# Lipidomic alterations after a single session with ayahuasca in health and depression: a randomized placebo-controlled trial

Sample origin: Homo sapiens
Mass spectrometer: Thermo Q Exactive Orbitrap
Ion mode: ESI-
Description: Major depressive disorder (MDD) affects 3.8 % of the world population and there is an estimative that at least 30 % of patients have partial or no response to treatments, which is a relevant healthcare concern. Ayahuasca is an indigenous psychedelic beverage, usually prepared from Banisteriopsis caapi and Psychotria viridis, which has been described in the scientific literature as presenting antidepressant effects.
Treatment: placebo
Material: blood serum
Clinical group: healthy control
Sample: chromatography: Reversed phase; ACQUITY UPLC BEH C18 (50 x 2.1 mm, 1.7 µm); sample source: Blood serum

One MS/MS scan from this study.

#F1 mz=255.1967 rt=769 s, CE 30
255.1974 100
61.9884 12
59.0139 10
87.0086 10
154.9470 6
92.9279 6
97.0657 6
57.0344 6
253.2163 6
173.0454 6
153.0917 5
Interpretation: Tentative composition C15H27O3-. This spectrum alone may not be enough to confirm it. (p = 0.74) The spectrum may be mixed.
Assigned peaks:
- 57.0344 C3H5O-
- 59.0139 C2H3O2-
- 87.0086 C3H3O3-
- 97.0657 C6H9O-
- 153.0917 C9H13O2-
- 255.1974 precursor
